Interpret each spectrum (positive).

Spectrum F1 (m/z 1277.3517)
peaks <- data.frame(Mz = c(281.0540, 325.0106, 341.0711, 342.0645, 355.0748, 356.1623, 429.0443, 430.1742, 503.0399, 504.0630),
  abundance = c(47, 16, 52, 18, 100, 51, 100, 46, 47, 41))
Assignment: Reads as siloxane background ion. This scan alone may not settle the call. Retention time: 1562 s.

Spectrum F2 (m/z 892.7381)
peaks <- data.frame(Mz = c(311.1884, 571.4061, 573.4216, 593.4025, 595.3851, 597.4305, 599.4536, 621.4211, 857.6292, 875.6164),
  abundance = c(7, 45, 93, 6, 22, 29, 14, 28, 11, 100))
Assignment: Best ion formula, uncertain: C57H98NO6+. Some main peaks are unassigned, so the spectrum may be mixed. Retention time: 1569 s.

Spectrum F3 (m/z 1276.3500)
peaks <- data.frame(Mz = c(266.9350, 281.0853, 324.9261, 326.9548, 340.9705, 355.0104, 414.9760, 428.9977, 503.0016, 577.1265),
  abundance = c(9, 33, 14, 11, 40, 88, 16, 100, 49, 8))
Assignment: Reads as siloxane background ion. This scan alone may not settle the call. Retention time: 1571 s.

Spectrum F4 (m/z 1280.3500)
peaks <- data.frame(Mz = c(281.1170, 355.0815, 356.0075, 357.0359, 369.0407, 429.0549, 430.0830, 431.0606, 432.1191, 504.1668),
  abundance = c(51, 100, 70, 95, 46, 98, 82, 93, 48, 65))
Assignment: Reads as siloxane background ion. This scan alone may not settle the call. Retention time: 1571 s.

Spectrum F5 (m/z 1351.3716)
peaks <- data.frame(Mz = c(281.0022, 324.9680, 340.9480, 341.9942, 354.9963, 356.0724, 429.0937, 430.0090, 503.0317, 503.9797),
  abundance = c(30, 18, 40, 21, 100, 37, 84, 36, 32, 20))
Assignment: Reads as siloxane background ion. This scan alone may not settle the call. Retention time: 1580 s.

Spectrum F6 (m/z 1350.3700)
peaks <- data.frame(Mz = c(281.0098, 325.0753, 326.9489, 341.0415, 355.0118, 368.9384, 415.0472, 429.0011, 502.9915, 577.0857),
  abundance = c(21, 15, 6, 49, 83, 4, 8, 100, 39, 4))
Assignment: Reads as siloxane background ion. This scan alone may not settle the call. Retention time: 1580 s.

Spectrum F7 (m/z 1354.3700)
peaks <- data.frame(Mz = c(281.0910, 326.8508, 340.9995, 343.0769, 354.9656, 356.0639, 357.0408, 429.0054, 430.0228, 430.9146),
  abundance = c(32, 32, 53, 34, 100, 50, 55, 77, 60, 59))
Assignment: Reads as siloxane background ion. This scan alone may not settle the call. Retention time: 1581 s.

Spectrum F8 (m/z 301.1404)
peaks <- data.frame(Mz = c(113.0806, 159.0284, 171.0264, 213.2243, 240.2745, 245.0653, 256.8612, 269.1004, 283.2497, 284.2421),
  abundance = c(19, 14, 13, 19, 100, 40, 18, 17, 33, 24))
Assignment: Best ion formula, uncertain: C16H22NaO4+. This scan alone may not settle the call. Some main peaks are unassigned, so the spectrum may be mixed. Retention time: 1587 s.

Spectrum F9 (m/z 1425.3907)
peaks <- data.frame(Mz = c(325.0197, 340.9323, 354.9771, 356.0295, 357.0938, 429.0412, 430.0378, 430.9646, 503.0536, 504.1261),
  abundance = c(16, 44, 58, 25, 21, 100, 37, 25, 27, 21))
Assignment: Reads as siloxane background ion. This scan alone may not settle the call. Retention time: 1596 s.

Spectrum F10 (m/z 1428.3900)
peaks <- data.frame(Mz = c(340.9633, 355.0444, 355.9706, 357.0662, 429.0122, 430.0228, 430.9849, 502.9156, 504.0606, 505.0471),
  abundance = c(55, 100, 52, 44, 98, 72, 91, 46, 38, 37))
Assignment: Reads as siloxane background ion. This scan alone may not settle the call. Retention time: 1596 s.

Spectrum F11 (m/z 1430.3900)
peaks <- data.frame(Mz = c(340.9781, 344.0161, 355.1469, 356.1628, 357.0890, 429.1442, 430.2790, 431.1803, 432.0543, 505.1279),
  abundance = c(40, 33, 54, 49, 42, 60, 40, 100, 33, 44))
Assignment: Reads as siloxane background ion. This scan alone may not settle the call. Retention time: 1598 s.

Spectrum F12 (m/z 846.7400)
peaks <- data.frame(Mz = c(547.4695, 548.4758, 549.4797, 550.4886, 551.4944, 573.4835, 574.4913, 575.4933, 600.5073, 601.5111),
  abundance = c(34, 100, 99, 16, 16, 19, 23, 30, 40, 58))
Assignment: Not annotated. Retention time: 1602 s.

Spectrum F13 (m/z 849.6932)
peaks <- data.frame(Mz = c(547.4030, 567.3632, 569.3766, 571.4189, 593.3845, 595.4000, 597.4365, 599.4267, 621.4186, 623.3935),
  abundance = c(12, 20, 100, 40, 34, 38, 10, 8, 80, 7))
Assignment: The ion is C53H94NaO6+. This scan alone may not settle the call. Retention time: 1605 s.

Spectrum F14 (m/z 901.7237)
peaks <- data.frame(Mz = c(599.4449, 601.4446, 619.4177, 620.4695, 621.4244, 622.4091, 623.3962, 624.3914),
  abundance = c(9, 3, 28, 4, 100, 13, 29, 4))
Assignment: The ion is C57H98NaO6+. This scan alone may not settle the call. Some main peaks are unassigned, so the spectrum may be mixed. Retention time: 1607 s.

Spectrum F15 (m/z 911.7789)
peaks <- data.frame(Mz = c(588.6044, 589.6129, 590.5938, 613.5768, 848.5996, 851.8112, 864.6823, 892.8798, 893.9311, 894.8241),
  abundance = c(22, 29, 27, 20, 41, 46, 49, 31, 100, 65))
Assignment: Best ion formula, uncertain: C57H103N2O6+. Another ion of the same compound would help confirm this. Retention time: 1609 s.

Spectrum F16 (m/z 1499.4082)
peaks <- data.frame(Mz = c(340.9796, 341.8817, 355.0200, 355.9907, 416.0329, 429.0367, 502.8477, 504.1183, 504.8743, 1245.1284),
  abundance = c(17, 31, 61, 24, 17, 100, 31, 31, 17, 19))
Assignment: Reads as siloxane background ion. This scan alone may not settle the call. Retention time: 1611 s.

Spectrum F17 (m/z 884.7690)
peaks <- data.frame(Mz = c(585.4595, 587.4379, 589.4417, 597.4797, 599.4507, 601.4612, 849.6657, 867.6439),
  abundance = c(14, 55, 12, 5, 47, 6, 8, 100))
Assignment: Best ion formula, uncertain: C56H102NO6+. This scan alone may not settle the call. Some main peaks are unassigned, so the spectrum may be mixed. Retention time: 1619 s.

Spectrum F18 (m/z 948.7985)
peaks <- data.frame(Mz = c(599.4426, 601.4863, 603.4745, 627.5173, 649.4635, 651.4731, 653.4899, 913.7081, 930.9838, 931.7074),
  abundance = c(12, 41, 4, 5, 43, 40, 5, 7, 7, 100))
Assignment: Best ion formula, uncertain: C61H106NO6+. This scan alone may not settle the call. Some main peaks are unassigned, so the spectrum may be mixed. Retention time: 1622 s.

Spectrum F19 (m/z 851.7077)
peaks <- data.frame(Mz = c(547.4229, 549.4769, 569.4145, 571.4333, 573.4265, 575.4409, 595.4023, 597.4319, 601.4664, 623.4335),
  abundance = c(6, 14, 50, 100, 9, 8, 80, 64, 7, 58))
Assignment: The ion is C53H96NaO6+. This scan alone may not settle the call. Retention time: 1628 s.

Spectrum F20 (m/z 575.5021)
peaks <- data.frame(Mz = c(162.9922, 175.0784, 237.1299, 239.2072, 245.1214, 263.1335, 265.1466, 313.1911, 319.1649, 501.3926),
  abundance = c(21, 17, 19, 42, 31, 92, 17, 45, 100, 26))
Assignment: The ion is C37H67O4+. This scan alone may not settle the call. Some main peaks are unassigned, so the spectrum may be mixed. Retention time: 1633 s.

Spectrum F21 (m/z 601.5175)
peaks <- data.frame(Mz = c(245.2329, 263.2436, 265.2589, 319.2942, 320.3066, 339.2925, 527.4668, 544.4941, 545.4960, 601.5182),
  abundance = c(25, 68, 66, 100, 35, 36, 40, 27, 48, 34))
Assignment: Best ion formula, uncertain: C39H69O4+. Some main peaks are unassigned, so the spectrum may be mixed. Retention time: 1633 s.

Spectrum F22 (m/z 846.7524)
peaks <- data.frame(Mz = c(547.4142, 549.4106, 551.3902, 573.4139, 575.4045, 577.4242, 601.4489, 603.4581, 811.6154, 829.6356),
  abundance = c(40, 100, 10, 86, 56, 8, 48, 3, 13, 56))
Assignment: The ion is C53H100NO6+. This scan alone may not settle the call. Some main peaks are unassigned, so the spectrum may be mixed. Retention time: 1634 s.

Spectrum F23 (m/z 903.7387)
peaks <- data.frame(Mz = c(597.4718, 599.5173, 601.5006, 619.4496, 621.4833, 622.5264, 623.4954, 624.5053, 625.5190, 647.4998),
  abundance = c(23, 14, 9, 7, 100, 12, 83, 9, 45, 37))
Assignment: Ion C57H100NaO6+, likely [M+Na]+ of C57H100O6; structure open. This scan alone may not settle the call. Retention time: 1641 s.
Peak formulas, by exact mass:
- 599.5173: C41H68NaO+
- 621.4833: C39H66NaO4+
- 625.5190: C41H69O4+
- 647.4998: C41H68NaO4+

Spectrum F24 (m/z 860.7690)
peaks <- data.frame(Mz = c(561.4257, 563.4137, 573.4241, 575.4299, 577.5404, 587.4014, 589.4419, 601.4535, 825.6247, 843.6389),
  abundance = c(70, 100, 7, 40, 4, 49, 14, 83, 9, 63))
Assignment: The ion is C54H102NO6+. This scan alone may not settle the call. Some main peaks are unassigned, so the spectrum may be mixed. Retention time: 1643 s.

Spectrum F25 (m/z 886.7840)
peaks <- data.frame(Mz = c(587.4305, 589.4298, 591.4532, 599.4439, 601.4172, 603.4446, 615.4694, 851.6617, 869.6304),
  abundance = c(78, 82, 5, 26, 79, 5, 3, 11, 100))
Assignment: Best ion formula, uncertain: C56H104NO6+. This scan alone may not settle the call. Some main peaks are unassigned, so the spectrum may be mixed. Retention time: 1644 s.

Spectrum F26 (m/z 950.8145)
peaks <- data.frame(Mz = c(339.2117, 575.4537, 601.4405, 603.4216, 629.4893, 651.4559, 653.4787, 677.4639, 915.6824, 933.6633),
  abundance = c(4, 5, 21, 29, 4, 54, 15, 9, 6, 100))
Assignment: Best ion formula, uncertain: C61H108NO6+. This scan alone may not settle the call. Some main peaks are unassigned, so the spectrum may be mixed. Retention time: 1648 s.

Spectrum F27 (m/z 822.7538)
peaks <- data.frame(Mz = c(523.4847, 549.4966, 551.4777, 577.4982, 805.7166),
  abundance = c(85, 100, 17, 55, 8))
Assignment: Best ion formula, uncertain: C51H100NO6+. Retention time: 1654 s.

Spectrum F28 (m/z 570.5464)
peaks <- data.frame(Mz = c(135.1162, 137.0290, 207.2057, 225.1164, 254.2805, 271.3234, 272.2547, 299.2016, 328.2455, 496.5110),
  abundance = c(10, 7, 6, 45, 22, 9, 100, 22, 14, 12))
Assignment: Best ion formula, uncertain: C35H72NO4+. This scan alone may not settle the call. Some main peaks are unassigned, so the spectrum may be mixed. Retention time: 1656 s.

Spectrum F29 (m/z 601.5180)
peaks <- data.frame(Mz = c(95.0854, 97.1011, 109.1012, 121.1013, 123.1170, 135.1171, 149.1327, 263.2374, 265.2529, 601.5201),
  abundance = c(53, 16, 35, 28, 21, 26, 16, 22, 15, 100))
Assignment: Best ion formula, uncertain: C39H69O4+. Retention time: 1659 s.
Peak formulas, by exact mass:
- 95.0854: C7H11+
- 97.1011: C7H13+
- 109.1012: C8H13+
- 121.1013: C9H13+
- 123.1170: C9H15+
- 135.1171: C10H15+
- 149.1327: C11H17+
- 263.2374: C18H31O+
- 265.2529: C18H33O+
- 601.5201: C39H69O4+ (precursor)

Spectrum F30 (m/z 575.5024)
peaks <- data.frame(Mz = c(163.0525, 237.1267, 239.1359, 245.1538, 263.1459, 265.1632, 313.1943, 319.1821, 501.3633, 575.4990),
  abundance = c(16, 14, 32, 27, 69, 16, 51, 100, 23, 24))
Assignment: The ion is C37H67O4+. This scan alone may not settle the call. Some main peaks are unassigned, so the spectrum may be mixed. Retention time: 1660 s.

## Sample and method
Organism: Homo sapiens
MS platform: LTQ Velos ETD
Sample: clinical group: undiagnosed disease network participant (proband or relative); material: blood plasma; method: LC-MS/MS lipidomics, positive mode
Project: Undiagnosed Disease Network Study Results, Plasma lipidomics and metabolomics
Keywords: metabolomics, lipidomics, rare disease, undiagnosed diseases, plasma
